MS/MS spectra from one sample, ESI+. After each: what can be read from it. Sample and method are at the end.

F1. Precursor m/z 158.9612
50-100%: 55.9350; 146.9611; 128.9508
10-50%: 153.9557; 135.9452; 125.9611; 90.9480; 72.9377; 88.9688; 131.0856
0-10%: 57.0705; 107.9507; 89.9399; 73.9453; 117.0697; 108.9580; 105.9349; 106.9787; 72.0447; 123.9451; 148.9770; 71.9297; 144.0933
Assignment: Likely inorganic or metal-containing ion. Estimated probability 0.80. Observed at 2.6 min.

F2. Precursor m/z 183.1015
50-100%: 81.0704 [C6H9+]; 155.1429; 95.0859 [C7H11+ (loss of C3H4O3)]
10-50%: 79.0548 [C6H7+]; 67.0548 [C5H7+]; 59.0498 [C3H7O+]; 71.0498 [C4H7O+]; 137.1325; 85.1016 [C6H13+ (loss of C4H2O3)]; 97.0651 [C6H9O+ (loss of C4H6O2)]; 69.0704 [C5H9+]; 113.0963 [C7H13O+ (loss of C3H2O2)]; 147.1170; 109.1015 [C8H13+ (loss of C2H2O3)]; 107.0496 [C7H7O+ (loss of C3H8O2)]; 125.0597 [C7H9O2+ (loss of C3H6O)]; 165.1270; 57.0705 [C4H9+]
0-10%: 74.0969; 95.0491 [C6H7O+ (loss of C4H8O2)]; 123.1167; 83.0494 [C5H7O+]; 155.9745; 55.0548 [C4H7+]; 105.0701 [C8H9+ (loss of C2H6O3)]; 119.0855 [C9H11+ (loss of CH2O2 + H2O)]; 121.1011 [C9H13+ (loss of CH2O3)]; 53.0391 [C4H5+]; 85.0654; 116.9665; 93.0700; 123.0803; 91.0547; 113.9641; 109.0645; 83.0858
Assignment: C10H15O3+; most likely C10H14O3 as [M+H]+. No structure assigned. Estimated probability 0.83. Observed at 2.7 min.

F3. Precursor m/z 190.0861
50-100%: 158.0599 [C10H8NO+ (loss of CH4O)]
10-50%: 190.0861 [C11H12NO2+ (precursor)]; 130.0651 [C9H8N+ (loss of C2H4O2)]; 112.0394 [C5H6NO2+ (loss of C6H6)]; 80.0136 [C4H2NO+]; 103.0544 [C8H7+ (loss of C3H5NO2)]
0-10%: 88.0397 [C3H6NO2+]; 172.0750; 121.0650 [C8H9O+ (loss of C3H3NO)]; 144.0798; 169.0525; 167.0553
Assignment: C11H12NO2+; most likely C11H11NO2 as [M+H]+. No structure assigned. Estimated probability 0.86. Observed at 2.7 min.
Chance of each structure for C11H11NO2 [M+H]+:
methyl 2-cyano-3-phenylpropanoate, COC(=O)C(C#N)Cc1ccccc1 (0.13)
other (0.87)

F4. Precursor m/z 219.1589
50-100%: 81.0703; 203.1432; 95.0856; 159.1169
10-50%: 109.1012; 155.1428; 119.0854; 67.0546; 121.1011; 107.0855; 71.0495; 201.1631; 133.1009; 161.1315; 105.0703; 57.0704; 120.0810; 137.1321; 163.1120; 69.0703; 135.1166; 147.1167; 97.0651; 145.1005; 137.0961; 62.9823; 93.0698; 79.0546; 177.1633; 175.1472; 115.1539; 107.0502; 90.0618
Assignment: Losses from the precursor: CH2O2 + H2O to 155.1428. Low-mass fragments fit 120.0810 C8H10N+, 71.0495 C4H7O+, 69.0703 C5H9+, 57.0704 C4H9+. Possible markers: 120.0810 (phenylalanine immonium). Observed at 2.7 min.

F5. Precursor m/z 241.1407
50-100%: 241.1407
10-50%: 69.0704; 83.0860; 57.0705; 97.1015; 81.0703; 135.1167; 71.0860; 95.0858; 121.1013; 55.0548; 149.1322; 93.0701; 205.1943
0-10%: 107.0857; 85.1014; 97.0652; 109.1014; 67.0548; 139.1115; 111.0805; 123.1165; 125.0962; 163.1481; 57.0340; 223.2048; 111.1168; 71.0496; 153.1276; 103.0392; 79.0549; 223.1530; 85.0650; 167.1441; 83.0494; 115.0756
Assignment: Low-mass fragments fit 115.0756 C6H11O2+, 111.1168 C8H15+, 103.0392 C4H7O3+, 97.1015 C7H13+, 85.1014 C6H13+, 85.0650 C5H9O+, 83.0860 C6H11+, 71.0860 C5H11+, 71.0496 C4H7O+, 69.0704 C5H9+, 57.0340 C3H5O+, 55.0548 C4H7+. Observed at 2.7 min.

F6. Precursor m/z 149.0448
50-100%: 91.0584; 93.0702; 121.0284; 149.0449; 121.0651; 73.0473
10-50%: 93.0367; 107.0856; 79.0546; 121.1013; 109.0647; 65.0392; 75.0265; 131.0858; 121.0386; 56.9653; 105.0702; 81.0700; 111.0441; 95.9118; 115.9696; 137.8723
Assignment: Low-mass fragments fit 111.0441 C6H7O2+, 79.0546 C6H7+. Observed at 2.7 min.

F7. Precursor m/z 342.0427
50-100%: 342.0425 [C17H12NO5S+ (precursor)]; 283.0056
10-50%: 300.0322 [C15H10NO4S+ (loss of C2H2O)]; 269.0677; 165.0243 [C8H7NOS+•]
0-10%: 164.0159 [C8H6NOS+]; 269.0268 [C15H9O3S+ (loss of C2H3NO2)]; 286.0521; 297.0206; 255.0104; 314.0469; 74.0967; 241.0304; 268.0600; 324.0335; 299.9928; 91.0580; 137.0234
Assignment: Tentative composition C17H12NO5S+. Estimated probability 0.66. Observed at 2.8 min.

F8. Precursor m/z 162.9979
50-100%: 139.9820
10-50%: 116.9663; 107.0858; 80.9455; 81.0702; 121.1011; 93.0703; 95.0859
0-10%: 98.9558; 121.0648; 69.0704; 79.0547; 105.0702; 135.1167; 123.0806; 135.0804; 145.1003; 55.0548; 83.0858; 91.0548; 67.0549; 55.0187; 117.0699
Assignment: Likely inorganic or metal-containing ion. This scan alone may not settle the call. Estimated probability 0.78. Observed at 2.9 min.

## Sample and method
Species: Streptomyces sp.
MS platform: Q Exactive HF
Study design: Non-targeted metabolomics of extracts from Streptomyces isolates, intended for natural product discovery in a teaching class. Extracts of several isolates are compared with a media blank and a QC mix.
Data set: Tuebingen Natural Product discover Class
